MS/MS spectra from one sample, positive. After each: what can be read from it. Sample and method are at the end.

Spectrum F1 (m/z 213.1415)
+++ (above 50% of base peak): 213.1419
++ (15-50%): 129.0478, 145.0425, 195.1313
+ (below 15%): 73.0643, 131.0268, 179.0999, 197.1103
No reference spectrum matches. No confident formula. Neutral losses: H2O to 195.1313. Retention 219 s.

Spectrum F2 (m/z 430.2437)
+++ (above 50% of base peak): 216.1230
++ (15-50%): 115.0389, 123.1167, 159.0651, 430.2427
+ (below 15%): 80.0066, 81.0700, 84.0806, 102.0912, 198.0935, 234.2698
Likely COC(=O)CCC(=O)OCCN1C(C)(C)CC(OC(=O)CCC(=O)OC)CC1(C)C (C21H35NO8, [M+H]+). Retention 190 s.
Candidates for C21H35NO8 [M+H]+, with the chance of each: COC(=O)CCC(=O)OCCN1C(C)(C)CC(OC(=O)CCC(=O)OC)CC1(C)C: 76%; not listed: 24%
Peaks: m/z 430.2427 precursor; m/z 216.1230 C10H18NO4+; m/z 159.0651 C7H11O4+; m/z 123.1167 C9H15+; m/z 115.0389 C5H7O3+; m/z 102.0912 C5H12NO+; m/z 84.0806 C5H10N+ tetrahydropyridinium (piperidine type); m/z 81.0700 C6H9+

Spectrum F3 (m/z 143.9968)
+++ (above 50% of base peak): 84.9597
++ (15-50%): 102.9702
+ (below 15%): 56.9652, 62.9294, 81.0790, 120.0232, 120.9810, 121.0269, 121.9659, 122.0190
Reads as inorganic or metal-containing ion. Retention 226 s.

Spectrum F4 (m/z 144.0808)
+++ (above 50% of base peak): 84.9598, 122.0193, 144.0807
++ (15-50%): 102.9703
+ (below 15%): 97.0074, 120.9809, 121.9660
The ion is C10H10N+. This scan alone may not settle the call. Some main peaks are unassigned, so the spectrum may be mixed. Retention 95 s.

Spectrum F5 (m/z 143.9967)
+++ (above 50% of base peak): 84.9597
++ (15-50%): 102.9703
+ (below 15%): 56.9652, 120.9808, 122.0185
Reads as inorganic or metal-containing ion. Retention 122 s.

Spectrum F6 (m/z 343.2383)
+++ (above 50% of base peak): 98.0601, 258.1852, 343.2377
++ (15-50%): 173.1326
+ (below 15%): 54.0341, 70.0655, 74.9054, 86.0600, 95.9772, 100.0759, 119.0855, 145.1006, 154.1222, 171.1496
Ion formula probably C21H31N2O2+. This scan alone may not settle the call. Retention 292 s.
Peaks: m/z 343.2377 precursor; m/z 258.1852 C17H24NO+ loss of C4H7NO; m/z 173.1326 C13H17+ loss of C8H14N2O2; m/z 171.1496 C9H19N2O+ loss of C12H12O; m/z 154.1222 C9H16NO+ loss of C12H15NO; m/z 145.1006 C11H13+ loss of C10H18N2O2; m/z 119.0855 C9H11+; m/z 100.0759 C5H10NO+; m/z 98.0601 C5H8NO+; m/z 86.0600 C4H8NO+; m/z 70.0655 C4H8N+

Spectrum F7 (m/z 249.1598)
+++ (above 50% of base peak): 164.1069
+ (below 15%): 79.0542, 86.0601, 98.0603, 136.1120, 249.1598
Likely formula C14H20N2O2 ([M+H]+, ion C14H21N2O2+). Retention 159 s.
Peaks: m/z 249.1598 precursor; m/z 164.1069 C10H14NO+ loss of C4H7NO; m/z 136.1120 C9H14N+ loss of C5H7NO2; m/z 98.0603 C5H8NO+ loss of C9H13NO; m/z 86.0601 C4H8NO+ loss of C10H13NO

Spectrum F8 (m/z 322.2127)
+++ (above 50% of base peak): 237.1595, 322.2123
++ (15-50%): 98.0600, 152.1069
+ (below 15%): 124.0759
Likely formula C17H27N3O3 ([M+H]+, ion C17H28N3O3+). Retention 150 s.
Peaks: m/z 322.2123 precursor; m/z 237.1595 C13H21N2O2+ loss of C4H7NO; m/z 152.1069 C9H14NO+ loss of C8H14N2O2; m/z 124.0759 C7H10NO+ loss of C10H18N2O2; m/z 98.0600 C5H8NO+

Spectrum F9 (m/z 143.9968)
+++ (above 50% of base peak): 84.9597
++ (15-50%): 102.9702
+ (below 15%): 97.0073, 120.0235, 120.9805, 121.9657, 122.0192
Reads as inorganic or metal-containing ion. Retention 190 s.

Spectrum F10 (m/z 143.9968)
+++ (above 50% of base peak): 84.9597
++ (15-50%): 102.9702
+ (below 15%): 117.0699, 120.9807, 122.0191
Reads as inorganic or metal-containing ion. Retention 78 s.

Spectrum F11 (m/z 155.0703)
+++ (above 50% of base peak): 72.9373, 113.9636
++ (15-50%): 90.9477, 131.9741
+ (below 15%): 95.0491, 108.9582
The ion is C8H11O3+. Some main peaks are unassigned, so the spectrum may be mixed. Retention 163 s.

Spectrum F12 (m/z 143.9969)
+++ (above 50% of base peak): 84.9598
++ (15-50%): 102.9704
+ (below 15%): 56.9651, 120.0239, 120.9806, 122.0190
Reads as inorganic or metal-containing ion. Retention 100 s.

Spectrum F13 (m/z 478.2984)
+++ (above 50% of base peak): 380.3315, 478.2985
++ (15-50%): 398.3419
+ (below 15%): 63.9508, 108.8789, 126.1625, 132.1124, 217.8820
Ion formula probably C27H44NO4S+. Retention 296 s.
Peaks: m/z 478.2985 precursor; m/z 398.3419 C27H44NO+ loss of SO3; m/z 380.3315 C27H42N+ loss of H2O4S

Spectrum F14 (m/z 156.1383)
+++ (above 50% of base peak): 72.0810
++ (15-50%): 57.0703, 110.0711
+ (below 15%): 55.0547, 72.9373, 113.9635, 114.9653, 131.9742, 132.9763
Likely formula C9H17NO ([M+H]+, ion C9H18NO+). Retention 203 s.
Peaks: m/z 72.0810 C4H10N+ loss of C5H8O; m/z 57.0703 C4H9+ loss of C5H9NO; m/z 55.0547 C4H7+ loss of C5H11NO

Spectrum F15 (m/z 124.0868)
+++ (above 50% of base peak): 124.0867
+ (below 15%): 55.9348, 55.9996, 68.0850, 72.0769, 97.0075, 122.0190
Ion formula probably C6H10N3+. Retention 138 s.

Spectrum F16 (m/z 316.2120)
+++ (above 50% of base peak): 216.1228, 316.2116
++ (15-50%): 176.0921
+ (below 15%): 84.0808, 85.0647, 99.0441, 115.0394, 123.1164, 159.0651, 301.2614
[M+H]+ of C16H29NO5; best candidate, uncertain: COC(=O)CCC(=O)OCCN1C(C)(C)CC(O)CC1(C)C. Retention 86 s.
Candidates for C16H29NO5 [M+H]+, with the chance of each: COC(=O)CCC(=O)OCCN1C(C)(C)CC(O)CC1(C)C: 65%; C=C(CC(=O)OC)OOCCN1C(C)(C)CC(O)CC1(C)C: 6%; COC(=O)CCC(=O)OCCN1C(C)(C)CCC(O)C1(C)C: 3%; not listed: 26%
Peaks: m/z 316.2116 precursor; m/z 216.1228 C10H18NO4+ loss of C6H12O; m/z 176.0921 C7H14NO4+ loss of C9H16O; m/z 159.0651 C7H11O4+ loss of C9H19NO; m/z 123.1164 C9H15+ loss of C7H15NO5; m/z 115.0394 C5H7O3+; m/z 99.0441 C5H7O2+; m/z 85.0647 C5H9O+; m/z 84.0808 C5H10N+

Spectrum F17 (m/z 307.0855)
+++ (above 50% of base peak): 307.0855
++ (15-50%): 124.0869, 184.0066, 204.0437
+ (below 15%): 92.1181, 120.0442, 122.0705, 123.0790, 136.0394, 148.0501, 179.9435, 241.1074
Likely Cc1cc(C)nc(NS(=O)(=O)c2ccc(NC=O)cc2)n1 (C13H14N4O3S, [M+H]+). Retention 144 s.
Candidates for C13H14N4O3S [M+H]+, with the chance of each: Cc1cc(C)nc(NS(=O)(=O)c2ccc(NC=O)cc2)n1: 72%; not listed: 28%
Peaks: m/z 307.0855 precursor; m/z 241.1074 C13H13N4O+ loss of H2O2S; m/z 204.0437 C6H10N3O3S+ loss of C7H5N; m/z 184.0066 C7H6NO3S+ loss of C6H9N3; m/z 148.0501 C7H6N3O+ loss of C6H9NO2S; m/z 136.0394 C7H6NO2+ loss of C6H9N3OS; m/z 124.0869 C6H10N3+ loss of C7H5NO3S; m/z 123.0790 C6H9N3+•; m/z 122.0705 C6H8N3+ loss of C7H7NO3S; m/z 120.0442 C7H6NO+ loss of C6H9N3O2S

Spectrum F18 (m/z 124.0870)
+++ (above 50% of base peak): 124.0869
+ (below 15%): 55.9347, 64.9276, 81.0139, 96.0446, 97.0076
The ion is C6H10N3+. This scan alone may not settle the call. Retention 165 s.

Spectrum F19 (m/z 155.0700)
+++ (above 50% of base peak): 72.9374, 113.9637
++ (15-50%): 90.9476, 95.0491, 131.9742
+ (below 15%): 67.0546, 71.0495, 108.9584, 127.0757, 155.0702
The ion is C8H11O3+. Some main peaks are unassigned, so the spectrum may be mixed. Retention 275 s.

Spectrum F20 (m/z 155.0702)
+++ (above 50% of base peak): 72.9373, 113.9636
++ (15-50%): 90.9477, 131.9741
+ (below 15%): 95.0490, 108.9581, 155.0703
The ion is C8H11O3+. Some main peaks are unassigned, so the spectrum may be mixed. Retention 130 s.

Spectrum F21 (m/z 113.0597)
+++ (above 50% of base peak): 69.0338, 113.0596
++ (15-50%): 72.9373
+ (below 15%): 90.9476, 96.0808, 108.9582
Likely (Hydroxyethyl)methacrylate, C=C(C)C(=O)OCCO (C6H10O3, [M+H-H2O]+). Retention 294 s.
Candidates for C6H10O3 [M+H-H2O]+, with the chance of each: (Hydroxyethyl)methacrylate, C=C(C)C(=O)OCCO: 71%; not listed: 29%
Peaks: m/z 113.0596 precursor; m/z 69.0338 C4H5O+ loss of C2H4O

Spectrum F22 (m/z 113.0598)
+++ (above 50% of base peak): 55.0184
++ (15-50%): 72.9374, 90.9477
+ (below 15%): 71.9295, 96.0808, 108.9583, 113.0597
The ion is C6H9O2+. This scan alone may not settle the call. Retention 214 s.
Candidates for C6H10O3 [M+H-H2O]+, with the chance of each: 2-hydroxypropyl prop-2-enoate, C=CC(=O)OCC(C)O: 8%; 3-hydroxypropyl prop-2-enoate, C=CC(=O)OCCCO: 3%; not listed: 89%
Peaks: m/z 113.0597 precursor; m/z 55.0184 C3H3O+ loss of C3H6O

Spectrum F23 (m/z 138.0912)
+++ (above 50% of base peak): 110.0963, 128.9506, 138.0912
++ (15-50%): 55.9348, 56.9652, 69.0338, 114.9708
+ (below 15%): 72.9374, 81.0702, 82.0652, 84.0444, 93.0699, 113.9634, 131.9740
The ion is C8H12NO+. Retention 140 s.

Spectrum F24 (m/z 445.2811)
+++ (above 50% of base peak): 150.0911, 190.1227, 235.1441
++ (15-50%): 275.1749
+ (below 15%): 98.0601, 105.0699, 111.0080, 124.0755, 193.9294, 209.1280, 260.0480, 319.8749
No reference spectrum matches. Candidate ion formulas, none certain: C24H37N4O4+ 0.42. Fragments with one fitting formula: 150.0911 C9H12NO+, 124.0755 C7H10NO+, 111.0080 C5H3O3+, 105.0699 C8H9+, 98.0601 C5H8NO+. Retention 168 s.

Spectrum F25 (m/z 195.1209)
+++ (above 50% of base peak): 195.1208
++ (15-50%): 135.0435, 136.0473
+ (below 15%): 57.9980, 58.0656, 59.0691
Ion formula probably C11H16NO2+. What was isolated is the M+1 isotope of that ion. Retention 108 s.

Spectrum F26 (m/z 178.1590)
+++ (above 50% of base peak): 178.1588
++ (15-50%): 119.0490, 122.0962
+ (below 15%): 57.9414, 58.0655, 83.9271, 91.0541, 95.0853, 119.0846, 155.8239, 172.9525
The ion is C12H20N+. Retention 172 s.
Peaks: m/z 178.1588 precursor; m/z 122.0962 C8H12N+ loss of C4H8; m/z 119.0846 C9H11+ loss of C3H9N; m/z 95.0853 C7H11+ loss of C5H9N; m/z 91.0541 C7H7+ loss of C5H13N; m/z 58.0655 C3H8N+ loss of C9H12

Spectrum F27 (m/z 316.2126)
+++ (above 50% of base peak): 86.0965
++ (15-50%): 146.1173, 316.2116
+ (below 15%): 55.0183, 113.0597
Ion formula probably C16H30NO5+. This scan alone may not settle the call. Retention 186 s.
Peaks: m/z 316.2116 precursor; m/z 146.1173 C7H16NO2+ loss of C9H14O3; m/z 113.0597 C6H9O2+; m/z 86.0965 C5H12N+; m/z 55.0183 C3H3O+

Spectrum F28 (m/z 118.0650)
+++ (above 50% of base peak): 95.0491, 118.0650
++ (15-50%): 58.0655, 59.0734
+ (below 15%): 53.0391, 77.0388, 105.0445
The ion is C8H8N+. Retention 207 s.

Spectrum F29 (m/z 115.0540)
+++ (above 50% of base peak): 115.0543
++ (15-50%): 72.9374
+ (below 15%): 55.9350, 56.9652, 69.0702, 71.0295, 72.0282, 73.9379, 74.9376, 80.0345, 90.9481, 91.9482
Reads as inorganic or metal-containing ion. This scan alone may not settle the call. Retention 265 s.

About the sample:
Source given for the study: environmental samples
Acquired on: Q Exactive
Run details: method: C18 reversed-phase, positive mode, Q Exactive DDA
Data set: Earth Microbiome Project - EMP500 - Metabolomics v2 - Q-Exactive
